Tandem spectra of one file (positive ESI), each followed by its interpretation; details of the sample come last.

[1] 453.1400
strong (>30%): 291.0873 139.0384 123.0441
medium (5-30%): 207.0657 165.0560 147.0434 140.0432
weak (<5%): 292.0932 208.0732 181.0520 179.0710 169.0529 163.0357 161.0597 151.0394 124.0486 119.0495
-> Tentatively Catechin 7-O-glucopyranoside, OCC1OC(Oc2cc(O)c3c(c2)OC(c2ccc(O)c(O)c2)C(O)C3)C(O)C(O)C1O or a related isomer (C21H24O11, [M+H]+). Likely class: Flavonoids. RT 153 s.
Peak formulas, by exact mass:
- 123.0441: C7H7O2+
- 139.0384: C7H7O3+
- 147.0434: C9H7O2+
- 179.0710: C10H11O3+
- 207.0657: C11H11O4+
- 291.0873: C15H15O6+
Chance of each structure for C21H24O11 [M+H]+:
- Catechin 7-O-glucopyranoside, OCC1OC(Oc2cc(O)c3c(c2)OC(c2ccc(O)c(O)c2)C(O)C3)C(O)C(O)C1O 31%
- Catechin-5-O-glucoside, OCC1OC(Oc2cc(O)cc3c2CC(O)C(c2ccc(O)c(O)c2)O3)C(O)C(O)C1O 17%
- Catechin 4'-O-glucopyranoside, OCC1OC(Oc2ccc(C3Oc4cc(O)cc(O)c4CC3O)cc2O)C(O)C(O)C1O 7%
- Catechin 3'-glucoside, OCC1OC(Oc2cc(C3Oc4cc(O)cc(O)c4CC3O)ccc2O)C(O)C(O)C1O 5%
- other 40%

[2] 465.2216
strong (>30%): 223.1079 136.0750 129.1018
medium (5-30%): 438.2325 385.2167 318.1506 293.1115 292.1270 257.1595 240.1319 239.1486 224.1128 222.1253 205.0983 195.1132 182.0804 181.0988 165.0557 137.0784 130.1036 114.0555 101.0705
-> Fragments with one fitting formula: 114.0555 C5H8NO2+, 101.0705 C4H9N2O+. RT 188 s.

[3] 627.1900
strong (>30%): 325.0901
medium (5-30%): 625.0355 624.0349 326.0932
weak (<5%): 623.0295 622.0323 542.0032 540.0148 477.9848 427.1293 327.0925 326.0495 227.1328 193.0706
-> Candidate ion formulas, none certain: C26H36NaO16+ (54% of fragment height). RT 191 s.

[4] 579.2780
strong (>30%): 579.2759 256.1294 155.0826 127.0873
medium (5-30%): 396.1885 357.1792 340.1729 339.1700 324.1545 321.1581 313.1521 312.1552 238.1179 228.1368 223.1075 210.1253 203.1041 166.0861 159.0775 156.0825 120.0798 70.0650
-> Fragments with one fitting formula: 70.0650 C4H8N+. RT 194 s.

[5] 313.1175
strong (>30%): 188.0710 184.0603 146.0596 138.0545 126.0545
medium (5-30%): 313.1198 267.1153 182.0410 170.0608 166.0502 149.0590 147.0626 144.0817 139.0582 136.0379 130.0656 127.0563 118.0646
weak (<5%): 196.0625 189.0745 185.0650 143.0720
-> [M+H]+ of C17H16N2O4; best candidate, uncertain: Calipyridone C, Cc1cc(O)cc(=O)n1C(Cc1c[nH]c2ccccc12)C(=O)O. RT 210 s.
Peak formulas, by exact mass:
- 118.0646: C8H8N+
- 126.0545: C6H8NO2+
- 130.0656: C9H8N+
- 138.0545: C7H8NO2+
- 144.0817: C10H10N+
- 146.0596: C9H8NO+
- 149.0590: C9H9O2+
- 166.0502: C8H8NO3+
- 170.0608: C11H8NO+
- 184.0603: C8H10NO4+
- 188.0710: C11H10NO2+
- 313.1198: precursor
Chance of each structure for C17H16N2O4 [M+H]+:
- Calipyridone C, Cc1cc(O)cc(=O)n1C(Cc1c[nH]c2ccccc12)C(=O)O 52%
- other 48%

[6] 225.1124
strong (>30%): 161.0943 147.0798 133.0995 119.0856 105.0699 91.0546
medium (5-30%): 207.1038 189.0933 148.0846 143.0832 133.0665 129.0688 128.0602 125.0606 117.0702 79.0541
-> Ion formula probably C12H17O4+. The call may need more than this one scan. RT 211 s.

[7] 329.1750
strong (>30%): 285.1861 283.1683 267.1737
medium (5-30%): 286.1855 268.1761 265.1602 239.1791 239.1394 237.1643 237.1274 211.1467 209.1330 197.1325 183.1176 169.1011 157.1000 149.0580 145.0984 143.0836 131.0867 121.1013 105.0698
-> Likely formula C20H24O4 ([M+H]+, ion C20H25O4+). Likely class: Prenol lipids. RT 220 s.
Peak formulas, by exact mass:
- 105.0698: C8H9+
- 121.1013: C9H13+
- 169.1011: C13H13+
- 183.1176: C14H15+
- 197.1325: C15H17+
- 209.1330: C16H17+
- 237.1274: C17H17O+ loss of C3H8O3
- 237.1643: C18H21+ loss of C2H4O4
- 239.1791: C18H23+ loss of C2H2O4
- 267.1737: C19H23O+ loss of CH2O3
- 283.1683: C19H23O2+ loss of CH2O2

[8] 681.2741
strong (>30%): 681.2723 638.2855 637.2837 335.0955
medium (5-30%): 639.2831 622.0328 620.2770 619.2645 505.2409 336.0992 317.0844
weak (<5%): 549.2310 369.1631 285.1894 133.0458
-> Ion formula probably C31H46NaO15+. RT 221 s.
Peak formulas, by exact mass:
- 317.0844: C11H18NaO9+
- 335.0955: C11H20NaO10+
- 505.2409: C25H38NaO9+
- 549.2310: C26H38NaO11+
- 637.2837: C30H46NaO13+ loss of CO2
- 681.2723: precursor

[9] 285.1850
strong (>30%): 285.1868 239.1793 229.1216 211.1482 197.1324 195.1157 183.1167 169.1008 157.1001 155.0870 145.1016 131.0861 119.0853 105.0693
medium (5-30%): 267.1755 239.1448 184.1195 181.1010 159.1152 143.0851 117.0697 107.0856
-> Precursor loses CH2O2 to 239.1793, C4H8 to 229.1216. Candidate ion formulas, none certain: C19H25O2+ (70% of fragment height). Assuming C19H25O2+: fragment formulas: 239.1793 C18H23+, 229.1216 C15H17O2+, 211.1482 C16H19+, 197.1324 C15H17+, 183.1167 C14H15+, 181.1010 C14H13+, 169.1008 C13H13+, 145.1016 C11H13+, 143.0851 C11H11+, 131.0861 C10H11+, 119.0853 C9H11+, 117.0697 C9H9+, 107.0856 C8H11+, 105.0693 C8H9+. RT 226 s.

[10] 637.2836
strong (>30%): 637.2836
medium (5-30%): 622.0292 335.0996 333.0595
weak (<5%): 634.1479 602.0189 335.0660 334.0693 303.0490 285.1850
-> Ion formula probably C30H46NaO13+. RT 228 s.
Peak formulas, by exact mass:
- 285.1850: C19H25O2+
- 303.0490: C15H11O7+
- 333.0595: C16H13O8+
- 334.0693: C16H14O8+•
- 637.2836: precursor

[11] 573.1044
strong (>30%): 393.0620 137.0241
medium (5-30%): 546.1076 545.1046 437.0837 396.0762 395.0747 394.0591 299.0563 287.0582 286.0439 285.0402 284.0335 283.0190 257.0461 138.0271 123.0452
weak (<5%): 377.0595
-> Ion formula probably C30H21O12+. RT 236 s.
Peak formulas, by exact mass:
- 137.0241: C7H5O3+
- 285.0402: C15H9O6+
- 393.0620: C21H13O8+
- 395.0747: C21H15O8+

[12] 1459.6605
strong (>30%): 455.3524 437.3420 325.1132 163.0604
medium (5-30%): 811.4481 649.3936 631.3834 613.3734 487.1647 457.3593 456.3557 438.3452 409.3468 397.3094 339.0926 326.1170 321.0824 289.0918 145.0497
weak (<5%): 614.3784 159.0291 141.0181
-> Fragments with one fitting formula: 163.0604 C6H11O5+, 145.0497 C6H9O4+. RT 280 s.

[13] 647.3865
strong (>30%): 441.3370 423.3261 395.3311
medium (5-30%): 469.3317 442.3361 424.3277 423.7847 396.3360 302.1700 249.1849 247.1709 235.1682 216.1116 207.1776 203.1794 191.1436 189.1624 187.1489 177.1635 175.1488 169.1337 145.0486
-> Fragments with one fitting formula: 169.1337 C9H17N2O+. RT 286 s.

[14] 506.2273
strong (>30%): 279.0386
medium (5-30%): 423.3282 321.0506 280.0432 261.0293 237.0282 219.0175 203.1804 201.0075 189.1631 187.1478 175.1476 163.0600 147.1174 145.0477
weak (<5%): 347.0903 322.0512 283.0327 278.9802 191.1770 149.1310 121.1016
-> Fragments with one fitting formula: 163.0600 C6H11O5+, 147.1174 C11H15+. RT 288 s.

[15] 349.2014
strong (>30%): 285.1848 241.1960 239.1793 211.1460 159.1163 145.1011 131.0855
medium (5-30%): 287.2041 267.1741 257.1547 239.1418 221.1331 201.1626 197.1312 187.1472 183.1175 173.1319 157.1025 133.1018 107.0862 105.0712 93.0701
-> Likely formula C20H28O5 ([M+H]+, ion C20H29O5+). RT 294 s.
Peak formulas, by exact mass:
- 93.0701: C7H9+
- 107.0862: C8H11+
- 131.0855: C10H11+
- 133.1018: C10H13+
- 145.1011: C11H13+
- 159.1163: C12H15+
- 173.1319: C13H17+
- 183.1175: C14H15+
- 187.1472: C14H19+
- 221.1331: C17H17+
- 239.1793: C18H23+
- 241.1960: C18H25+
- 267.1741: C19H23O+ loss of CH6O4
- 285.1848: C19H25O2+ loss of CH2O2 + H2O
Chance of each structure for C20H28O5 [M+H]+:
- Gibberellin A14, C=C1CC23CC1CCC2C1(C)CCC(O)C(C)(C(=O)O)C1C3C(=O)O 16%
- C=CCC12CC(C)CCC1C13CCC(O)C(C)(C(=O)O1)C3C2C(=O)O 5%
- C=C1CC23CC1CCC2C1(C)CCCC(C)(C(=O)O)C1(O)C3C(=O)O 3%
- other 76%

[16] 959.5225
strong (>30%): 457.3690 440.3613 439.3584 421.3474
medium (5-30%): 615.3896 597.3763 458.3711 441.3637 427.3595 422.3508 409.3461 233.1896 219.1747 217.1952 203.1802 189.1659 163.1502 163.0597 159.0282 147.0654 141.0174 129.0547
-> Tentatively CC1OC(OC2C(OC3C(OC4CCC5(C)C(CCC6(C)C5CC=C5C7CC(C)(CO)CC(O)C7(C)CCC56C)C4(C)CO)OC(C(=O)O)C(O)C3O)OC(CO)C(O)C2O)C(O)C(O)C1O or a related isomer (C48H78O19, [M+H]+). RT 296 s.
Peak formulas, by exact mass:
- 129.0547: C6H9O3+
- 141.0174: C6H5O4+
- 147.0654: C6H11O4+
- 159.0282: C6H7O5+
- 163.0597: C6H11O5+
- 203.1802: C15H23+
- 217.1952: C16H25+
- 219.1747: C15H23O+
- 233.1896: C16H25O+
- 409.3461: C29H45O+
- 421.3474: C30H45O+
- 439.3584: C30H47O2+
- 457.3690: C30H49O3+
- 597.3763: C36H53O7+
- 615.3896: C36H55O8+
Chance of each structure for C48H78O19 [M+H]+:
- CC1OC(OC2C(OC3C(OC4CCC5(C)C(CCC6(C)C5CC=C5C7CC(C)(CO)CC(O)C7(C)CCC56C)C4(C)CO)OC(C(=O)O)C(O)C3O)OC(CO)C(O)C2O)C(O)C(O)C1O 26%
- soyasaponin A3, CC1OC(OC2C(OC3C(OC4CCC5(C)C(CCC6(C)C5CC=C5C7CC(C)(C)C(O)C(O)C7(C)CCC56C)C4(C)CO)OC(C(=O)O)C(O)C3O)OC(CO)C(O)C2O)C(O)C(O)C1O 11%
- CC1OC(OC2C(OC3C(OC4CCC5(C)C(CCC6(C)C5CC=C5C7CC(C)(CO)C(C)C(O)C7(C)CCC56C)C4CO)OC(C(=O)O)C(O)C3O)OC(CO)C(O)C2O)C(O)C(O)C1O 5%
- other 58%

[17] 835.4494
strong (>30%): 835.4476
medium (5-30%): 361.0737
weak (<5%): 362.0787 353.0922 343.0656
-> Tentatively Kudzusaponin SA1, CC1(C)CC2C3=CCC4C5(C)CCC(OC6OC(C(=O)O)C(O)C(O)C6OC6OC(CO)C(O)C(O)C6O)C(C)(CO)C5CCC4(C)C3(C)CCC2(C)C(O)C1O or a related isomer (C42H68O15, [M+Na]+). Another ion of the same compound would help confirm this. RT 300 s.
Peak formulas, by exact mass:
- 343.0656: C14H15O10+
- 353.0922: C9H21O14+
- 361.0737: C12H18NaO11+
- 835.4476: precursor

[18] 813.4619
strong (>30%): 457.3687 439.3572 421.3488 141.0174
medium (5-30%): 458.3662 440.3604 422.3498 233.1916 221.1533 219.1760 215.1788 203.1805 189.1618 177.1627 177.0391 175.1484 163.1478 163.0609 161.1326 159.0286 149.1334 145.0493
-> Fragments with one fitting formula: 163.1478 C12H19+, 161.1326 C12H17+. RT 301 s.

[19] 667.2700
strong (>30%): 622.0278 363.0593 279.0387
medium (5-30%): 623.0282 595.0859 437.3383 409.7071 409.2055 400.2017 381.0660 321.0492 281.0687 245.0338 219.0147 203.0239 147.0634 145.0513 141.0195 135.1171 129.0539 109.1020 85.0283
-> Fragments with one fitting formula: 135.1171 C10H15+, 85.0283 C4H5O2+. RT 303 s.

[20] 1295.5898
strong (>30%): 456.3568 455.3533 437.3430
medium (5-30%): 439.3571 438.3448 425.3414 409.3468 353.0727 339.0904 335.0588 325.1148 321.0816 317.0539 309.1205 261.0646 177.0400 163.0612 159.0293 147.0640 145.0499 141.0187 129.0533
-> Likely formula C60H94O30 ([M+H]+, ion C60H95O30+). Likely class: Prenol lipids. RT 305 s.
Peak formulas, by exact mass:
- 141.0187: C6H5O4+
- 145.0499: C6H9O4+
- 159.0293: C6H7O5+
- 177.0400: C6H9O6+
- 321.0816: C12H17O10+
- 353.0727: C12H17O12+
- 409.3468: C29H45O+
- 425.3414: C29H45O2+
- 437.3430: C30H45O2+
- 439.3571: C30H47O2+
- 455.3533: C30H47O3+

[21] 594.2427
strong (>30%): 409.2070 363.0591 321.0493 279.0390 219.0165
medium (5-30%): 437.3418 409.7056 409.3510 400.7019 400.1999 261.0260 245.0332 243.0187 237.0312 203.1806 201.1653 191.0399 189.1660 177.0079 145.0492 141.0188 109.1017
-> Fragments with one fitting formula: 141.0188 C6H5O4+, 109.1017 C8H13+. RT 306 s.

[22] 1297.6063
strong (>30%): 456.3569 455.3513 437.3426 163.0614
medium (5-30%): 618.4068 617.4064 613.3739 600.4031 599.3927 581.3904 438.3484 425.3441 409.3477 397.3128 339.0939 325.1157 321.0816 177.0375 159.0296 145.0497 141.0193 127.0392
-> Fragments with one fitting formula: 145.0497 C6H9O4+, 127.0392 C6H7O3+. RT 310 s.

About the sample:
Source given for the study: food metagenome
Acquired on: maXis
Preparation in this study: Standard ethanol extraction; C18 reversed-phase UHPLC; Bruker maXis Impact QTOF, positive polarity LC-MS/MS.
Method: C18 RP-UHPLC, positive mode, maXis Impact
Extract: ethanol
Title: GFOP - Food - Plate11 grain nut
Accession: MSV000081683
